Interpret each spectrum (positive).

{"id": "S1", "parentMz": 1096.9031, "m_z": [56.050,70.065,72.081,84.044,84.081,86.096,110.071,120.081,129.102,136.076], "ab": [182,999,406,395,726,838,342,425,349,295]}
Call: Small ions: 136.076 C8H10NO+, 129.102 C6H13N2O+, 120.081 C8H10N+, 110.071 C5H8N3+, 86.096 C5H12N+, 84.081 C5H10N+, 84.044 C4H6NO+, 72.081 C4H10N+, 70.065 C4H8N+, 56.050 C3H6N+. Commonly read as 136.076 (tyrosine immonium), 120.081 (phenylalanine immonium), 110.071 (histidine immonium), though other structures fit. No confident formula. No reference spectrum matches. tR 5.3 min.

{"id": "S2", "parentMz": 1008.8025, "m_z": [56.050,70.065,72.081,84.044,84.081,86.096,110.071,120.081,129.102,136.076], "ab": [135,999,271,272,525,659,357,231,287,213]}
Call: Small ions: 136.076 C8H10NO+, 129.102 C6H13N2O+, 120.081 C8H10N+, 110.071 C5H8N3+, 86.096 C5H12N+, 84.081 C5H10N+, 84.044 C4H6NO+, 72.081 C4H10N+, 70.065 C4H8N+, 56.050 C3H6N+. Commonly read as 136.076 (tyrosine immonium), 120.081 (phenylalanine immonium), 110.071 (histidine immonium), though other structures fit. No confident formula. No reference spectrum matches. tR 5.1 min.

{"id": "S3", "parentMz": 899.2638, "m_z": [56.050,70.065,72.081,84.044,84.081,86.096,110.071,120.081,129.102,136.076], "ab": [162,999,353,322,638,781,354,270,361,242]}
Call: Small ions: 136.076 C8H10NO+, 129.102 C6H13N2O+, 120.081 C8H10N+, 110.071 C5H8N3+, 86.096 C5H12N+, 84.081 C5H10N+, 84.044 C4H6NO+, 72.081 C4H10N+, 70.065 C4H8N+, 56.050 C3H6N+. Commonly read as 136.076 (tyrosine immonium), 120.081 (phenylalanine immonium), 110.071 (histidine immonium), though other structures fit. No confident formula. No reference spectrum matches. tR 5.0 min.

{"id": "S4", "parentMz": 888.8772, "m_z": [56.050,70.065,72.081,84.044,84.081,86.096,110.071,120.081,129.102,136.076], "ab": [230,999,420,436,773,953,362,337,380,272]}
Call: Small ions: 136.076 C8H10NO+, 129.102 C6H13N2O+, 120.081 C8H10N+, 110.071 C5H8N3+, 86.096 C5H12N+, 84.081 C5H10N+, 84.044 C4H6NO+, 72.081 C4H10N+, 70.065 C4H8N+, 56.050 C3H6N+. Commonly read as 136.076 (tyrosine immonium), 120.081 (phenylalanine immonium), 110.071 (histidine immonium), though other structures fit. No confident formula. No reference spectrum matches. tR 5.1 min.

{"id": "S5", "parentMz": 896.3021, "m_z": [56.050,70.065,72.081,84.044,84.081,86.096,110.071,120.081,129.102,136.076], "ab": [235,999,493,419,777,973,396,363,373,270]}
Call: Small ions: 136.076 C8H10NO+, 129.102 C6H13N2O+, 120.081 C8H10N+, 110.071 C5H8N3+, 86.096 C5H12N+, 84.081 C5H10N+, 84.044 C4H6NO+, 72.081 C4H10N+, 70.065 C4H8N+, 56.050 C3H6N+. Commonly read as 136.076 (tyrosine immonium), 120.081 (phenylalanine immonium), 110.071 (histidine immonium), though other structures fit. No confident formula. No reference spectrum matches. tR 5.1 min.

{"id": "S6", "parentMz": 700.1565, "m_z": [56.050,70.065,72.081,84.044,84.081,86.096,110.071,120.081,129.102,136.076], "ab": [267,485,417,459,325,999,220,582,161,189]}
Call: Small ions: 136.076 C8H10NO+, 129.102 C6H13N2O+, 120.081 C8H10N+, 110.071 C5H8N3+, 86.096 C5H12N+, 84.081 C5H10N+, 84.044 C4H6NO+, 72.081 C4H10N+, 70.065 C4H8N+, 56.050 C3H6N+. Commonly read as 136.076 (tyrosine immonium), 120.081 (phenylalanine immonium), 110.071 (histidine immonium), though other structures fit. No confident formula. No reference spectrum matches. tR 5.2 min.

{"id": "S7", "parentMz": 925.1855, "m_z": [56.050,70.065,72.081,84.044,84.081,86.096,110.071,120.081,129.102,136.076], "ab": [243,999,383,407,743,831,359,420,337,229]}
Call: Small ions: 136.076 C8H10NO+, 129.102 C6H13N2O+, 120.081 C8H10N+, 110.071 C5H8N3+, 86.096 C5H12N+, 84.081 C5H10N+, 84.044 C4H6NO+, 72.081 C4H10N+, 70.065 C4H8N+, 56.050 C3H6N+. Commonly read as 136.076 (tyrosine immonium), 120.081 (phenylalanine immonium), 110.071 (histidine immonium), though other structures fit. No confident formula. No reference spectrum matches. tR 5.3 min.

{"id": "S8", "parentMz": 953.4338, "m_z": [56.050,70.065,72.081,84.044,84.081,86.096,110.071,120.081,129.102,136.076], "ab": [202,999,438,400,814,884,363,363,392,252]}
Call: Small ions: 136.076 C8H10NO+, 129.102 C6H13N2O+, 120.081 C8H10N+, 110.071 C5H8N3+, 86.096 C5H12N+, 84.081 C5H10N+, 84.044 C4H6NO+, 72.081 C4H10N+, 70.065 C4H8N+, 56.050 C3H6N+. Commonly read as 136.076 (tyrosine immonium), 120.081 (phenylalanine immonium), 110.071 (histidine immonium), though other structures fit. No confident formula. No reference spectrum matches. tR 5.1 min.

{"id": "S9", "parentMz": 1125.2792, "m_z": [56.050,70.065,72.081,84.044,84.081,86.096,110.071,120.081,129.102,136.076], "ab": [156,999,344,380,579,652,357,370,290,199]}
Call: Small ions: 136.076 C8H10NO+, 129.102 C6H13N2O+, 120.081 C8H10N+, 110.071 C5H8N3+, 86.096 C5H12N+, 84.081 C5H10N+, 84.044 C4H6NO+, 72.081 C4H10N+, 70.065 C4H8N+, 56.050 C3H6N+. Commonly read as 136.076 (tyrosine immonium), 120.081 (phenylalanine immonium), 110.071 (histidine immonium), though other structures fit. No confident formula. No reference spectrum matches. tR 5.1 min.

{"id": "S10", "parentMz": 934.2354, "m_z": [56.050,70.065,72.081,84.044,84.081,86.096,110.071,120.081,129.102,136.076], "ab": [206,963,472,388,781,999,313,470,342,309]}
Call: Small ions: 136.076 C8H10NO+, 129.102 C6H13N2O+, 120.081 C8H10N+, 110.071 C5H8N3+, 86.096 C5H12N+, 84.081 C5H10N+, 84.044 C4H6NO+, 72.081 C4H10N+, 70.065 C4H8N+, 56.050 C3H6N+. Commonly read as 136.076 (tyrosine immonium), 120.081 (phenylalanine immonium), 110.071 (histidine immonium), though other structures fit. No confident formula. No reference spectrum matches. tR 5.3 min.

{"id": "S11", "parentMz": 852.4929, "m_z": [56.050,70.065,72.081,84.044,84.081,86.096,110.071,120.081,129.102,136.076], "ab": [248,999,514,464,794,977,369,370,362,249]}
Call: Small ions: 136.076 C8H10NO+, 129.102 C6H13N2O+, 120.081 C8H10N+, 110.071 C5H8N3+, 86.096 C5H12N+, 84.081 C5H10N+, 84.044 C4H6NO+, 72.081 C4H10N+, 70.065 C4H8N+, 56.050 C3H6N+. Commonly read as 136.076 (tyrosine immonium), 120.081 (phenylalanine immonium), 110.071 (histidine immonium), though other structures fit. No confident formula. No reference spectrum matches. tR 5.1 min.

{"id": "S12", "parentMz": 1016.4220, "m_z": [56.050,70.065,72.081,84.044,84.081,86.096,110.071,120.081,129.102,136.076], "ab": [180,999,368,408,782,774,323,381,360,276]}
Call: Small ions: 136.076 C8H10NO+, 129.102 C6H13N2O+, 120.081 C8H10N+, 110.071 C5H8N3+, 86.096 C5H12N+, 84.081 C5H10N+, 84.044 C4H6NO+, 72.081 C4H10N+, 70.065 C4H8N+, 56.050 C3H6N+. Commonly read as 136.076 (tyrosine immonium), 120.081 (phenylalanine immonium), 110.071 (histidine immonium), though other structures fit. No confident formula. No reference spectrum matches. tR 5.1 min.

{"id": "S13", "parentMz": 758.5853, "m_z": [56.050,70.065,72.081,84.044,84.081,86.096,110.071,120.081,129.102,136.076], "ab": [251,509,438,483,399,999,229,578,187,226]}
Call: Small ions: 136.076 C8H10NO+, 129.102 C6H13N2O+, 120.081 C8H10N+, 110.071 C5H8N3+, 86.096 C5H12N+, 84.081 C5H10N+, 84.044 C4H6NO+, 72.081 C4H10N+, 70.065 C4H8N+, 56.050 C3H6N+. Commonly read as 136.076 (tyrosine immonium), 120.081 (phenylalanine immonium), 110.071 (histidine immonium), though other structures fit. No confident formula. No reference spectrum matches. tR 5.2 min.

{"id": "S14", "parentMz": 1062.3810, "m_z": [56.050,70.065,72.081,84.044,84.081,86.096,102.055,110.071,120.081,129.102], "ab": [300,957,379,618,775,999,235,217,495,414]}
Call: Small ions: 129.102 C6H13N2O+, 120.081 C8H10N+, 110.071 C5H8N3+, 102.055 C4H8NO2+, 86.096 C5H12N+, 84.081 C5H10N+, 84.044 C4H6NO+, 72.081 C4H10N+, 70.065 C4H8N+, 56.050 C3H6N+. Commonly read as 120.081 (phenylalanine immonium), 110.071 (histidine immonium), 86.096 (leucine or isoleucine immonium), though other structures fit. No confident formula. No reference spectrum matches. tR 5.2 min.

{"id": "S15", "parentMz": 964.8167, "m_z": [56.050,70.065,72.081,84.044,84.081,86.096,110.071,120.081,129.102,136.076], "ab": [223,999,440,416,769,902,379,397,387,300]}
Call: Small ions: 136.076 C8H10NO+, 129.102 C6H13N2O+, 120.081 C8H10N+, 110.071 C5H8N3+, 86.096 C5H12N+, 84.081 C5H10N+, 84.044 C4H6NO+, 72.081 C4H10N+, 70.065 C4H8N+, 56.050 C3H6N+. Commonly read as 136.076 (tyrosine immonium), 120.081 (phenylalanine immonium), 110.071 (histidine immonium), though other structures fit. No confident formula. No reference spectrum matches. tR 5.1 min.

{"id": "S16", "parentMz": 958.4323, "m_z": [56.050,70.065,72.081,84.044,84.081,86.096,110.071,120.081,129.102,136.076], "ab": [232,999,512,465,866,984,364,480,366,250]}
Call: Small ions: 136.076 C8H10NO+, 129.102 C6H13N2O+, 120.081 C8H10N+, 110.071 C5H8N3+, 86.096 C5H12N+, 84.081 C5H10N+, 84.044 C4H6NO+, 72.081 C4H10N+, 70.065 C4H8N+, 56.050 C3H6N+. Commonly read as 136.076 (tyrosine immonium), 120.081 (phenylalanine immonium), 110.071 (histidine immonium), though other structures fit. No confident formula. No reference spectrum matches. tR 5.2 min.

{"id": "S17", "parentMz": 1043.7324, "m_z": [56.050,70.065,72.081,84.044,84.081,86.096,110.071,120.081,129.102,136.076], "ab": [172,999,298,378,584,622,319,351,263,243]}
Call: Small ions: 136.076 C8H10NO+, 129.102 C6H13N2O+, 120.081 C8H10N+, 110.071 C5H8N3+, 86.096 C5H12N+, 84.081 C5H10N+, 84.044 C4H6NO+, 72.081 C4H10N+, 70.065 C4H8N+, 56.050 C3H6N+. Commonly read as 136.076 (tyrosine immonium), 120.081 (phenylalanine immonium), 110.071 (histidine immonium), though other structures fit. No confident formula. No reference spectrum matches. tR 5.1 min.

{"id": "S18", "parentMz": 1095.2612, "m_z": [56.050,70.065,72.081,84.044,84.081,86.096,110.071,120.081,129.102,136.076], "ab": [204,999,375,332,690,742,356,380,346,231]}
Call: Small ions: 136.076 C8H10NO+, 129.102 C6H13N2O+, 120.081 C8H10N+, 110.071 C5H8N3+, 86.096 C5H12N+, 84.081 C5H10N+, 84.044 C4H6NO+, 72.081 C4H10N+, 70.065 C4H8N+, 56.050 C3H6N+. Commonly read as 136.076 (tyrosine immonium), 120.081 (phenylalanine immonium), 110.071 (histidine immonium), though other structures fit. No confident formula. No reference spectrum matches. tR 5.2 min.

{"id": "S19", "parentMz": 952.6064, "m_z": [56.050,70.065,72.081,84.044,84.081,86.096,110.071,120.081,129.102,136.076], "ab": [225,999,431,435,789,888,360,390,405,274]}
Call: Small ions: 136.076 C8H10NO+, 129.102 C6H13N2O+, 120.081 C8H10N+, 110.071 C5H8N3+, 86.096 C5H12N+, 84.081 C5H10N+, 84.044 C4H6NO+, 72.081 C4H10N+, 70.065 C4H8N+, 56.050 C3H6N+. Commonly read as 136.076 (tyrosine immonium), 120.081 (phenylalanine immonium), 110.071 (histidine immonium), though other structures fit. No confident formula. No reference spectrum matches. tR 5.1 min.

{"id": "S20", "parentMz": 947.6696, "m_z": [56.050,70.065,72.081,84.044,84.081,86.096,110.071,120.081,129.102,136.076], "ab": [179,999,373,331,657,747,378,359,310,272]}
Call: Small ions: 136.076 C8H10NO+, 129.102 C6H13N2O+, 120.081 C8H10N+, 110.071 C5H8N3+, 86.096 C5H12N+, 84.081 C5H10N+, 84.044 C4H6NO+, 72.081 C4H10N+, 70.065 C4H8N+, 56.050 C3H6N+. Commonly read as 136.076 (tyrosine immonium), 120.081 (phenylalanine immonium), 110.071 (histidine immonium), though other structures fit. No confident formula. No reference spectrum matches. tR 5.0 min.

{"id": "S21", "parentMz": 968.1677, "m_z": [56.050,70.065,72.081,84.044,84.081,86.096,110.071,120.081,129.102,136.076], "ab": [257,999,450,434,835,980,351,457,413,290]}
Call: Small ions: 136.076 C8H10NO+, 129.102 C6H13N2O+, 120.081 C8H10N+, 110.071 C5H8N3+, 86.096 C5H12N+, 84.081 C5H10N+, 84.044 C4H6NO+, 72.081 C4H10N+, 70.065 C4H8N+, 56.050 C3H6N+. Commonly read as 136.076 (tyrosine immonium), 120.081 (phenylalanine immonium), 110.071 (histidine immonium), though other structures fit. No confident formula. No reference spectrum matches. tR 5.2 min.

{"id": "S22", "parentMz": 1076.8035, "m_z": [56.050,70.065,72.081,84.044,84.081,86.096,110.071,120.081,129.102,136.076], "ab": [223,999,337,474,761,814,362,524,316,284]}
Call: Small ions: 136.076 C8H10NO+, 129.102 C6H13N2O+, 120.081 C8H10N+, 110.071 C5H8N3+, 86.096 C5H12N+, 84.081 C5H10N+, 84.044 C4H6NO+, 72.081 C4H10N+, 70.065 C4H8N+, 56.050 C3H6N+. Commonly read as 136.076 (tyrosine immonium), 120.081 (phenylalanine immonium), 110.071 (histidine immonium), though other structures fit. No confident formula. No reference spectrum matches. tR 5.3 min.

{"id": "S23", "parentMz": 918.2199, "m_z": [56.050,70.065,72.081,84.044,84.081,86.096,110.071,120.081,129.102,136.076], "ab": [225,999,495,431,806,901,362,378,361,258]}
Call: Small ions: 136.076 C8H10NO+, 129.102 C6H13N2O+, 120.081 C8H10N+, 110.071 C5H8N3+, 86.096 C5H12N+, 84.081 C5H10N+, 84.044 C4H6NO+, 72.081 C4H10N+, 70.065 C4H8N+, 56.050 C3H6N+. Commonly read as 136.076 (tyrosine immonium), 120.081 (phenylalanine immonium), 110.071 (histidine immonium), though other structures fit. No confident formula. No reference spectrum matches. tR 5.2 min.

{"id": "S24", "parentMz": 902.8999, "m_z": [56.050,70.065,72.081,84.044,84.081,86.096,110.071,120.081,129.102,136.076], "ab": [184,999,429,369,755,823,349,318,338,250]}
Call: Small ions: 136.076 C8H10NO+, 129.102 C6H13N2O+, 120.081 C8H10N+, 110.071 C5H8N3+, 86.096 C5H12N+, 84.081 C5H10N+, 84.044 C4H6NO+, 72.081 C4H10N+, 70.065 C4H8N+, 56.050 C3H6N+. Commonly read as 136.076 (tyrosine immonium), 120.081 (phenylalanine immonium), 110.071 (histidine immonium), though other structures fit. No confident formula. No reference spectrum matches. tR 5.1 min.

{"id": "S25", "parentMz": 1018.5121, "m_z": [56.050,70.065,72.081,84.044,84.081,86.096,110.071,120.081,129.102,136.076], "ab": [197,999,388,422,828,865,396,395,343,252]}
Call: Small ions: 136.076 C8H10NO+, 129.102 C6H13N2O+, 120.081 C8H10N+, 110.071 C5H8N3+, 86.096 C5H12N+, 84.081 C5H10N+, 84.044 C4H6NO+, 72.081 C4H10N+, 70.065 C4H8N+, 56.050 C3H6N+. Commonly read as 136.076 (tyrosine immonium), 120.081 (phenylalanine immonium), 110.071 (histidine immonium), though other structures fit. No confident formula. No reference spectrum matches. tR 5.2 min.

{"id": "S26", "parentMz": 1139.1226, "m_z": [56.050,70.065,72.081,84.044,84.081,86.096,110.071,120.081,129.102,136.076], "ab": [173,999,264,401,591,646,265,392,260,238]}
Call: Small ions: 136.076 C8H10NO+, 129.102 C6H13N2O+, 120.081 C8H10N+, 110.071 C5H8N3+, 86.096 C5H12N+, 84.081 C5H10N+, 84.044 C4H6NO+, 72.081 C4H10N+, 70.065 C4H8N+, 56.050 C3H6N+. Commonly read as 136.076 (tyrosine immonium), 120.081 (phenylalanine immonium), 110.071 (histidine immonium), though other structures fit. No confident formula. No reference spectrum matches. tR 5.1 min.

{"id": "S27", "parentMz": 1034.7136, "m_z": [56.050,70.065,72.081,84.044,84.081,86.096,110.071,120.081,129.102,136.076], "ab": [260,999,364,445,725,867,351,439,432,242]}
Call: Small ions: 136.076 C8H10NO+, 129.102 C6H13N2O+, 120.081 C8H10N+, 110.071 C5H8N3+, 86.096 C5H12N+, 84.081 C5H10N+, 84.044 C4H6NO+, 72.081 C4H10N+, 70.065 C4H8N+, 56.050 C3H6N+. Commonly read as 136.076 (tyrosine immonium), 120.081 (phenylalanine immonium), 110.071 (histidine immonium), though other structures fit. No confident formula. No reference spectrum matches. tR 5.3 min.

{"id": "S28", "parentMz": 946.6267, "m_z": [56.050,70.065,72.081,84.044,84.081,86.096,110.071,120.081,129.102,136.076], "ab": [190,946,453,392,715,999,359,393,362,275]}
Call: Small ions: 136.076 C8H10NO+, 129.102 C6H13N2O+, 120.081 C8H10N+, 110.071 C5H8N3+, 86.096 C5H12N+, 84.081 C5H10N+, 84.044 C4H6NO+, 72.081 C4H10N+, 70.065 C4H8N+, 56.050 C3H6N+. Commonly read as 136.076 (tyrosine immonium), 120.081 (phenylalanine immonium), 110.071 (histidine immonium), though other structures fit. No confident formula. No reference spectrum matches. tR 5.3 min.

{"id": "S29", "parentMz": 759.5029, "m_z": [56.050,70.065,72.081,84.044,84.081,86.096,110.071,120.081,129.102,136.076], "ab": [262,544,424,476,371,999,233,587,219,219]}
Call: Small ions: 136.076 C8H10NO+, 129.102 C6H13N2O+, 120.081 C8H10N+, 110.071 C5H8N3+, 86.096 C5H12N+, 84.081 C5H10N+, 84.044 C4H6NO+, 72.081 C4H10N+, 70.065 C4H8N+, 56.050 C3H6N+. Commonly read as 136.076 (tyrosine immonium), 120.081 (phenylalanine immonium), 110.071 (histidine immonium), though other structures fit. No confident formula. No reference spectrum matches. tR 5.2 min.

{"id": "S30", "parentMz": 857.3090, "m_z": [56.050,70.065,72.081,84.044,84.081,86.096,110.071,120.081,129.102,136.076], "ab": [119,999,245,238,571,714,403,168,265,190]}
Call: Small ions: 136.076 C8H10NO+, 129.102 C6H13N2O+, 120.081 C8H10N+, 110.071 C5H8N3+, 86.096 C5H12N+, 84.081 C5H10N+, 84.044 C4H6NO+, 72.081 C4H10N+, 70.065 C4H8N+, 56.050 C3H6N+. Commonly read as 136.076 (tyrosine immonium), 120.081 (phenylalanine immonium), 110.071 (histidine immonium), though other structures fit. No confident formula. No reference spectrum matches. tR 5.0 min.

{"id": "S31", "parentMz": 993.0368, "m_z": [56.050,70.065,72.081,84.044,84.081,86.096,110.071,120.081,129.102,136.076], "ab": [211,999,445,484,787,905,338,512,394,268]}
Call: Small ions: 136.076 C8H10NO+, 129.102 C6H13N2O+, 120.081 C8H10N+, 110.071 C5H8N3+, 86.096 C5H12N+, 84.081 C5H10N+, 84.044 C4H6NO+, 72.081 C4H10N+, 70.065 C4H8N+, 56.050 C3H6N+. Commonly read as 136.076 (tyrosine immonium), 120.081 (phenylalanine immonium), 110.071 (histidine immonium), though other structures fit. No confident formula. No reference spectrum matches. tR 5.3 min.

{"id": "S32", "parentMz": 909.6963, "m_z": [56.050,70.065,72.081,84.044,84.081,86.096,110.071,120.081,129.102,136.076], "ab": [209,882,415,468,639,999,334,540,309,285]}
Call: Small ions: 136.076 C8H10NO+, 129.102 C6H13N2O+, 120.081 C8H10N+, 110.071 C5H8N3+, 86.096 C5H12N+, 84.081 C5H10N+, 84.044 C4H6NO+, 72.081 C4H10N+, 70.065 C4H8N+, 56.050 C3H6N+. Commonly read as 136.076 (tyrosine immonium), 120.081 (phenylalanine immonium), 110.071 (histidine immonium), though other structures fit. No confident formula. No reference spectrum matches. tR 5.2 min.

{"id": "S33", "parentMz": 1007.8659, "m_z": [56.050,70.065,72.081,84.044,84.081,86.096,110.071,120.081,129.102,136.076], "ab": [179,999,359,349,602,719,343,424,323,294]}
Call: Small ions: 136.076 C8H10NO+, 129.102 C6H13N2O+, 120.081 C8H10N+, 110.071 C5H8N3+, 86.096 C5H12N+, 84.081 C5H10N+, 84.044 C4H6NO+, 72.081 C4H10N+, 70.065 C4H8N+, 56.050 C3H6N+. Commonly read as 136.076 (tyrosine immonium), 120.081 (phenylalanine immonium), 110.071 (histidine immonium), though other structures fit. No confident formula. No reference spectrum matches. tR 5.1 min.

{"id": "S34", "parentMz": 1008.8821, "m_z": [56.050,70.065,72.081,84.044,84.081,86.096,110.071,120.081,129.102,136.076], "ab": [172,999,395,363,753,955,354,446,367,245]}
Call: Small ions: 136.076 C8H10NO+, 129.102 C6H13N2O+, 120.081 C8H10N+, 110.071 C5H8N3+, 86.096 C5H12N+, 84.081 C5H10N+, 84.044 C4H6NO+, 72.081 C4H10N+, 70.065 C4H8N+, 56.050 C3H6N+. Commonly read as 136.076 (tyrosine immonium), 120.081 (phenylalanine immonium), 110.071 (histidine immonium), though other structures fit. No confident formula. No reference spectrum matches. tR 5.4 min.

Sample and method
Organism: Mus musculus
Instrument: Q Exactive
Study: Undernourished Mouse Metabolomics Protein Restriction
